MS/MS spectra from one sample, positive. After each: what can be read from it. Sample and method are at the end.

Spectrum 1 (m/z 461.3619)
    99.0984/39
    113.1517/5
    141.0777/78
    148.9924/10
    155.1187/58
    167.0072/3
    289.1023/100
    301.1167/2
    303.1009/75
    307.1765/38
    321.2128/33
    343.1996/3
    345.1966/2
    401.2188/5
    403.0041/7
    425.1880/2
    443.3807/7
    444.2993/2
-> Best ion formula, uncertain: C29H49O4+. This scan alone may not settle the call. Much of the strong signal is not assigned to this ion. tR 32.9 min.

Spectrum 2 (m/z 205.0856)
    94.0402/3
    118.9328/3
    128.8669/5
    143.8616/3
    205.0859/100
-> Best ion formula, uncertain: C12H13O3+. tR 33.0 min.

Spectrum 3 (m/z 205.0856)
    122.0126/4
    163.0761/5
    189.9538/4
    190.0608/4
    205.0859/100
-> Likely formula C12H12O3 ([M+H]+, ion C12H13O3+). tR 33.1 min.

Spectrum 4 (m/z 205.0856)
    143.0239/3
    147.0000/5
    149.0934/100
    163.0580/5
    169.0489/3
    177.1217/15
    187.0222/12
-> Best ion formula, uncertain: C12H13O3+. This scan alone may not settle the call. Much of the strong signal is not assigned to this ion. tR 33.2 min.

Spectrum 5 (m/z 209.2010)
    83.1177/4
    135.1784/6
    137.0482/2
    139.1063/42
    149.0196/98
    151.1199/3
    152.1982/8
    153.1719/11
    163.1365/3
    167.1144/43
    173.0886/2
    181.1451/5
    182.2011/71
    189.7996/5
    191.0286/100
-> Best ion formula, uncertain: C13H25N2+. This scan alone may not settle the call. Much of the strong signal is not assigned to this ion. tR 33.2 min.

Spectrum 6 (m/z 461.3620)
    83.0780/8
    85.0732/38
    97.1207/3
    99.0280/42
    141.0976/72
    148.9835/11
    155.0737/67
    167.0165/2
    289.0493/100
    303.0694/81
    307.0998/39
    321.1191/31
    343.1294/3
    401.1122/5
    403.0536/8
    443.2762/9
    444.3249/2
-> Best ion formula, uncertain: C29H49O4+. This ion alone may not settle the call. Much of the strong signal is not assigned to this ion. tR 33.2 min.

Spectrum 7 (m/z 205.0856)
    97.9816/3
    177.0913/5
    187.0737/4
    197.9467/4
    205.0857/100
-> Best ion formula, uncertain: C12H13O3+. This scan alone may not settle the call. tR 33.5 min.

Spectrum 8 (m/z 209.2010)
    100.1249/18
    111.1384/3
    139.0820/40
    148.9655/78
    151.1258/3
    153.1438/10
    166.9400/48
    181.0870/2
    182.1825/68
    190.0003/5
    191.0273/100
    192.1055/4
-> Best ion formula, uncertain: C13H25N2+. This scan alone may not settle the call. Much of the strong signal is not assigned to this ion. tR 33.6 min.

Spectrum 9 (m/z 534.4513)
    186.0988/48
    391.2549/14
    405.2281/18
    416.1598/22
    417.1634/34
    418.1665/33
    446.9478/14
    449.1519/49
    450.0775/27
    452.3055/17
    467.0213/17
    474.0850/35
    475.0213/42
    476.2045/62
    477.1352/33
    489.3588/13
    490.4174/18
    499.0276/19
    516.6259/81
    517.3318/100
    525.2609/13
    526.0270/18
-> Best ion formula, uncertain: C33H60NO4+. This scan alone may not settle the call. Much of the strong signal is not assigned to this ion. tR 33.7 min.

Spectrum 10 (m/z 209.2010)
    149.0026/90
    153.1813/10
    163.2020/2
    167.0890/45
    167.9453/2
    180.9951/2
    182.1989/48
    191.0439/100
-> Reads as siloxane background ion. This scan alone may not settle the call. tR 33.7 min.

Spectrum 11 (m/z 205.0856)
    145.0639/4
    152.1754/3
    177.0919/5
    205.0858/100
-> Likely formula C12H12O3 ([M+H]+, ion C12H13O3+). tR 33.8 min.
Assigned peaks: 205.0858: C12H13O3+ precursor; 177.0919: C11H13O2+ (loss of CO); 145.0639: C10H9O+ (loss of C2H4O2)
Chance of each structure for C12H12O3 [M+H]+: 3,6,7,8-tetrahydro-2H-furo[2,3-g]chromene-4-carbaldehyde, O=Cc1c2c(cc3c1OCCC3)OCC2: 0.16; 6-methoxy-1-methyl-3-oxo-1,2-dihydroindene-4-carbaldehyde, COc1cc(C=O)c2c(c1)C(C)CC2=O: 0.04; none of these: 0.80

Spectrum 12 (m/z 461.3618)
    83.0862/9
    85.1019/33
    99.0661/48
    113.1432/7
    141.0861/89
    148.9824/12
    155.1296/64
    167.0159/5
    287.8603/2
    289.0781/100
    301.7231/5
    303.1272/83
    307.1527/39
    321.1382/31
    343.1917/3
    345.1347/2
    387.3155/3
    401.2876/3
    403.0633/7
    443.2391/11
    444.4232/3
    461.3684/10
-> Fragments with one fitting formula: 85.1019 C6H13+, 83.0862 C6H11+. No formula scored well. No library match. tR 33.9 min.

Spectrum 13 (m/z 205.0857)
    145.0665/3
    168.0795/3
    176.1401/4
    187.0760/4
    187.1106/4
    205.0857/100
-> Likely formula C12H12O3 ([M+H]+, ion C12H13O3+). tR 34.0 min.

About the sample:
Organism or sample type: Homo sapiens
Acquired on: LTQ Velos ETD
Clinical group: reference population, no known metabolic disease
Method: LC-MS/MS lipidomics, positive mode
Material: cerebrospinal fluid
Data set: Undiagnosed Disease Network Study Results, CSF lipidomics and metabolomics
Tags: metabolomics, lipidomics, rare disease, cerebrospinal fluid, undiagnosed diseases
